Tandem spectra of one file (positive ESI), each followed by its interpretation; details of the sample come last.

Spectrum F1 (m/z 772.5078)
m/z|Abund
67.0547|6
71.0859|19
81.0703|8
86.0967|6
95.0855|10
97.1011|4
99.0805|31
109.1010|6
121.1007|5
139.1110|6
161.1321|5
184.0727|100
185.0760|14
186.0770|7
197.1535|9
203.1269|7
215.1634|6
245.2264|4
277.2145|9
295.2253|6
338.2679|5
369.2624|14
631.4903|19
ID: Ion formula probably C41H75NO10P+. (p = 0.83). RT = 25.1 min.
Fragment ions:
- 67.0547 C5H7+
- 71.0859 C5H11+
- 81.0703 C6H9+
- 86.0967 C5H12N+
- 95.0855 C7H11+
- 97.1011 C7H13+
- 99.0805 C6H11O+
- 109.1010 C8H13+
- 121.1007 C9H13+
- 139.1110 C9H15O+
- 161.1321 C12H17+
- 184.0727 C5H15NO4P+
- 197.1535 C12H21O2+
- 203.1269 C10H19O4+
- 215.1634 C12H23O3+
- 245.2264 C18H29+
- 295.2253 C18H31O3+
- 338.2679 C20H36NO3+
- 369.2624 C21H37O5+
- 631.4903 C39H67O6+ (C2H8NO4P lost)

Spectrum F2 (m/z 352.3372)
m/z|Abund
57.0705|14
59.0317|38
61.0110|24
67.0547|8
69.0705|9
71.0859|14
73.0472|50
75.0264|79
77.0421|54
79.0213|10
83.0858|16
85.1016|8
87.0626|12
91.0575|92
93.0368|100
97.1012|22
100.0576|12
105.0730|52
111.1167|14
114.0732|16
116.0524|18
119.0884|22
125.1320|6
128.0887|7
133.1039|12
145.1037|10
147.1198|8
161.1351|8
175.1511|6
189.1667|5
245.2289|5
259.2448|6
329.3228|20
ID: By mass alone: 125.1320 C9H17+, 111.1167 C8H15+, 97.1012 C7H13+, 85.1016 C6H13+, 83.0858 C6H11+, 71.0859 C5H11+, 67.0547 C5H7+. RT = 25.3 min

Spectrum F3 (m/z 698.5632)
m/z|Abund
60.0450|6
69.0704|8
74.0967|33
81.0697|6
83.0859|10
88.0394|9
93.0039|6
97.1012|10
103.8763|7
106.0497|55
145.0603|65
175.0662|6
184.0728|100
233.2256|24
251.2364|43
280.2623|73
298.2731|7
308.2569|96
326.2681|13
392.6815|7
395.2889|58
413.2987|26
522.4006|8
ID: By mass alone: 145.0603 C5H9N2O3+, 106.0497 C3H8NO3+, 97.1012 C7H13+, 88.0394 C3H6NO2+, 83.0859 C6H11+, 81.0697 C6H9+, 74.0967 C4H12N+, 69.0704 C5H9+. RT = 25.2 min

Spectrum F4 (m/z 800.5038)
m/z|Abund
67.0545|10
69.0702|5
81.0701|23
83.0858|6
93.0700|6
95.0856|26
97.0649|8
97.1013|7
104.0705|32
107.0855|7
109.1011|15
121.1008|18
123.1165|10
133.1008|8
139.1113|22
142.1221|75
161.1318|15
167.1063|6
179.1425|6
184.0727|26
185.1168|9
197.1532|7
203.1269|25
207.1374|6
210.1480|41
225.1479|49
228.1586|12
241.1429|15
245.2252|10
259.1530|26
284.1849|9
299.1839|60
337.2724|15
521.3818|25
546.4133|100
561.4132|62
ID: By mass alone: 161.1318 C12H17+, 142.1221 C8H16NO+, 139.1113 C9H15O+, 133.1008 C10H13+, 123.1165 C9H15+, 121.1008 C9H13+, 109.1011 C8H13+, 107.0855 C8H11+, 104.0705 C4H10NO2+, 97.1013 C7H13+, 97.0649 C6H9O+, 95.0856 C7H11+, 93.0700 C7H9+, 83.0858 C6H11+, 81.0701 C6H9+, 69.0702 C5H9+, 67.0545 C5H7+. RT = 25.3 min

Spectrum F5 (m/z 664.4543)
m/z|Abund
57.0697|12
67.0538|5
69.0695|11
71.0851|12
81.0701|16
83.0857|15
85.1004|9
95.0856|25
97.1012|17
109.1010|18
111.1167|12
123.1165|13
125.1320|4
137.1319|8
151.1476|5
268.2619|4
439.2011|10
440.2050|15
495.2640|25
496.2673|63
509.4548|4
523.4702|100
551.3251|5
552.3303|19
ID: By mass alone: 151.1476 C11H19+, 137.1319 C10H17+, 123.1165 C9H15+, 111.1167 C8H15+, 109.1010 C8H13+, 97.1012 C7H13+, 95.0856 C7H11+, 85.1004 C6H13+, 83.0857 C6H11+, 81.0701 C6H9+, 71.0851 C5H11+, 69.0695 C5H9+, 67.0538 C5H7+, 57.0697 C4H9+. RT = 25.2 min

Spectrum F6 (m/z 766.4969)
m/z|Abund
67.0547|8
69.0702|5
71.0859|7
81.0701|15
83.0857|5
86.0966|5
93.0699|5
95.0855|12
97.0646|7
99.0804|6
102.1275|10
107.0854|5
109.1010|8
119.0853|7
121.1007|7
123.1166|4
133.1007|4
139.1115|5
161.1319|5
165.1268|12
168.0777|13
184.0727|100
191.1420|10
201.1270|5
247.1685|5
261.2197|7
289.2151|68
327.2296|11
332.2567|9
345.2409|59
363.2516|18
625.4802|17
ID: Losses from the precursor: C2H8NO4P to 625.4802. By mass alone: 165.1268 C11H17O+, 161.1319 C12H17+, 121.1007 C9H13+, 119.0853 C9H11+, 109.1010 C8H13+, 102.1275 C6H16N+, 99.0804 C6H11O+, 97.0646 C6H9O+, 95.0855 C7H11+, 86.0966 C5H12N+, 81.0701 C6H9+, 71.0859 C5H11+, 67.0547 C5H7+. RT = 25.1 min

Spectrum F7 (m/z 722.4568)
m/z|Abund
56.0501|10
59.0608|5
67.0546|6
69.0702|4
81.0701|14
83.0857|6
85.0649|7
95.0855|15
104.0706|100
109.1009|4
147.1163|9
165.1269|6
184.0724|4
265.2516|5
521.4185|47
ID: By mass alone: 165.1269 C11H17O+, 147.1163 C11H15+, 104.0706 C4H10NO2+, 95.0855 C7H11+, 85.0649 C5H9O+, 83.0857 C6H11+, 81.0701 C6H9+, 67.0546 C5H7+, 59.0608 C2H7N2+. RT = 25.2 min

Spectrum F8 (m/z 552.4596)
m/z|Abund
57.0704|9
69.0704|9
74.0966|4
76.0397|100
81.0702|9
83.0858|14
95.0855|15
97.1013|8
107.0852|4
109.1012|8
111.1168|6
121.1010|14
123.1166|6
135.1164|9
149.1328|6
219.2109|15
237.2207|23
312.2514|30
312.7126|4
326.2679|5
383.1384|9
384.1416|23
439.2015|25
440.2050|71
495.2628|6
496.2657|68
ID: Likely formula C33H61NO5 ([M+H]+, ion C33H62NO5+). RT = 25.1 min

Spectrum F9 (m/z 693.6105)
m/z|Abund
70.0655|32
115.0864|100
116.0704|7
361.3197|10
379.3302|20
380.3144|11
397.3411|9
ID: Likely formula C42H80N2O5 ([M+H]+, ion C42H81N2O5+). Likely class: Carboxylic acids and derivatives. (p = 0.98). RT = 25.2 min.
Chance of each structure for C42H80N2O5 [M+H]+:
- CCCCCCCCCCCCCCCC(CC(=O)NC(CCCN)C(=O)O)OC(=O)CCCCCCCCCC1CC1CCCCCC (0.24)
- CCCCCCCCCC=CCCCCCCCC(=O)OC(CCCCCCCCC)CCCCCCCC(=O)NC(CCCN)C(=O)O (0.03)
- CCCCCCCCC=CCCCCCCCCC(=O)OC(CCCCCCCCCCCCCCC)CC(=O)NC(CCCN)C(=O)O (in silico) (0.03)
- other (0.70)
Fragment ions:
- 70.0655 C4H8N+
- 115.0864 C5H11N2O+
- 116.0704 C5H10NO2+
- 361.3197 C23H41N2O+
- 379.3302 C23H43N2O2+
- 380.3144 C23H42NO3+
- 397.3411 C23H45N2O3+

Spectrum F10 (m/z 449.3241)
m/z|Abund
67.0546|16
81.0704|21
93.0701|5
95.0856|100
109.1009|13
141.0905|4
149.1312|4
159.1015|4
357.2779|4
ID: Ion formula probably C27H45O5+. (p = 0.64). RT = 25.2 min.
Fragment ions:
- 67.0546 C5H7+
- 81.0704 C6H9+
- 93.0701 C7H9+
- 95.0856 C7H11+
- 109.1009 C8H13+
- 141.0905 C8H13O2+
- 159.1015 C8H15O3+
- 357.2779 C24H37O2+ (C3H8O3 lost)

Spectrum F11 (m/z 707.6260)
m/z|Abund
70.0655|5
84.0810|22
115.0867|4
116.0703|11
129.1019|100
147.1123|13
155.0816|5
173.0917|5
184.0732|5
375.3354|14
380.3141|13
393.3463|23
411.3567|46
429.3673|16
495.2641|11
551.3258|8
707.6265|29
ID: Ion formula probably C43H83N2O5+. (p = 0.78). RT = 25.2 min.
Fragment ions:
- 70.0655 C4H8N+
- 84.0810 C5H10N+
- 115.0867 C5H11N2O+
- 116.0703 C5H10NO2+
- 129.1019 C6H13N2O+
- 147.1123 C6H15N2O2+
- 155.0816 C7H11N2O2+
- 173.0917 C7H13N2O3+
- 375.3354 C24H43N2O+
- 380.3141 C23H42NO3+
- 393.3463 C24H45N2O2+
- 411.3567 C24H47N2O3+
- 429.3673 C24H49N2O4+
- 707.6265 precursor

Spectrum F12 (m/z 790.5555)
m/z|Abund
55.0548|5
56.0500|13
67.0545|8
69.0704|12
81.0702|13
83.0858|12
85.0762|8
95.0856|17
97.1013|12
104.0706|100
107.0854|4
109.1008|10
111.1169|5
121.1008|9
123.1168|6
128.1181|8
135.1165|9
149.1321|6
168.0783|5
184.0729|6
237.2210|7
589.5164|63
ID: Probably PS 36:1, C42H80NO10P, as [M+H]+. (p = 0.85). RT = 25.2 min.
Fragment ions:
- 55.0548 C4H7+
- 56.0500 C3H6N+
- 67.0545 C5H7+
- 69.0704 C5H9+
- 81.0702 C6H9+
- 83.0858 C6H11+
- 95.0856 C7H11+
- 97.1013 C7H13+
- 104.0706 C4H10NO2+
- 107.0854 C8H11+
- 109.1008 C8H13+
- 111.1169 C8H15+
- 121.1008 C9H13+
- 123.1168 C9H15+
- 135.1165 C10H15+
- 149.1321 C11H17+
- 168.0783 C5H15NO3P+
- 184.0729 C5H15NO4P+
- 237.2210 C16H29O+
- 589.5164 C38H69O4+

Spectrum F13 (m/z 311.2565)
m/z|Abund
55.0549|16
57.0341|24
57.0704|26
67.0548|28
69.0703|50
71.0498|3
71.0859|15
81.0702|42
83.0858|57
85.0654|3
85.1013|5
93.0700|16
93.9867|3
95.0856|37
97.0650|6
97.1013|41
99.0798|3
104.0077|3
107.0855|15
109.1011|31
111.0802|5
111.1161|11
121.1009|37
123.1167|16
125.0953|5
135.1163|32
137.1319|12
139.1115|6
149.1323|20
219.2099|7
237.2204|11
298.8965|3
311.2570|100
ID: A weak lead: MG 16:1, C19H36O4, [M+H-H2O]+. (p = 0.53). RT = 25.1 min.
Fragment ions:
- 55.0549 C4H7+
- 57.0341 C3H5O+
- 57.0704 C4H9+
- 67.0548 C5H7+
- 69.0703 C5H9+
- 71.0498 C4H7O+
- 71.0859 C5H11+
- 81.0702 C6H9+
- 83.0858 C6H11+
- 85.0654 C5H9O+
- 85.1013 C6H13+
- 93.0700 C7H9+
- 95.0856 C7H11+
- 97.0650 C6H9O+
- 97.1013 C7H13+
- 99.0798 C6H11O+
- 107.0855 C8H11+
- 109.1011 C8H13+
- 111.0802 C7H11O+
- 111.1161 C8H15+
- 121.1009 C9H13+ (C10H22O3 lost)
- 123.1167 C9H15+ (C10H20O3 lost)
- 125.0953 C8H13O+ (C11H22O2 lost)
- 135.1163 C10H15+ (C9H20O3 lost)
- 137.1319 C10H17+ (C9H18O3 lost)
- 139.1115 C9H15O+ (C10H20O2 lost)
- 149.1323 C11H17+ (C8H18O3 lost)
- 219.2099 C16H27+ (C3H8O3 lost)
- 237.2204 C16H29O+ (C3H6O2 lost)
- 311.2570 precursor

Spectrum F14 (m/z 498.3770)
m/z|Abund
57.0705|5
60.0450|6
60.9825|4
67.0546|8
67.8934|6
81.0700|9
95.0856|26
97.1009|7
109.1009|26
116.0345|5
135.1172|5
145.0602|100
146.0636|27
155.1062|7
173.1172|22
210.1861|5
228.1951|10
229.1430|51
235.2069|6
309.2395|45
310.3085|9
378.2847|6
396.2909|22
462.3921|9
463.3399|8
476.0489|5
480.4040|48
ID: Ion formula probably C28H52NO6+. RT = 25.2 min

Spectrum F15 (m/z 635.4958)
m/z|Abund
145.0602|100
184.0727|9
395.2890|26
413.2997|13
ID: Ion formula probably C37H67N2O6+. (p = 0.55). RT = 25.2 min.
Fragment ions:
- 145.0602 C5H9N2O3+
- 395.2890 C22H39N2O4+
- 413.2997 C22H41N2O5+

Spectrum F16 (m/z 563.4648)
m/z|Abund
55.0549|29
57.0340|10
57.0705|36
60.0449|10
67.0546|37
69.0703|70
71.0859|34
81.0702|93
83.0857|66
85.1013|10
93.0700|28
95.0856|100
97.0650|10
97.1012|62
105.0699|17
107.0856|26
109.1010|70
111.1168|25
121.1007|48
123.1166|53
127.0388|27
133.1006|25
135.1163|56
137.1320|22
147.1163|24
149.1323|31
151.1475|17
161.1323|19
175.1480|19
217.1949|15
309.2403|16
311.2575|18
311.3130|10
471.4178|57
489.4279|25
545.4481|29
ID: Ion formula probably C35H63O5+. (p = 0.79). RT = 25.3 min.
Fragment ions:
- 55.0549 C4H7+
- 57.0340 C3H5O+
- 57.0705 C4H9+
- 67.0546 C5H7+
- 69.0703 C5H9+
- 71.0859 C5H11+
- 81.0702 C6H9+
- 83.0857 C6H11+
- 85.1013 C6H13+
- 93.0700 C7H9+
- 95.0856 C7H11+
- 97.0650 C6H9O+
- 97.1012 C7H13+
- 105.0699 C8H9+
- 107.0856 C8H11+
- 109.1010 C8H13+
- 111.1168 C8H15+
- 121.1007 C9H13+
- 123.1166 C9H15+
- 127.0388 C6H7O3+
- 133.1006 C10H13+
- 135.1163 C10H15+
- 137.1320 C10H17+
- 147.1163 C11H15+
- 149.1323 C11H17+
- 151.1475 C11H19+
- 161.1323 C12H17+
- 175.1480 C13H19+
- 217.1949 C16H25+
- 311.2575 C19H35O3+
- 471.4178 C32H55O2+ (C3H8O3 lost)
- 489.4279 C32H57O3+ (C3H6O2 lost)

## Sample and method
Source: Planococcus maritimus
Mass spectrometer: Q Exactive Plus
Preparation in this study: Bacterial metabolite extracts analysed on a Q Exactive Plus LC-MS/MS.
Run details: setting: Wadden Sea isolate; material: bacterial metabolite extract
Project: microbeMASST submission MPI Bremen
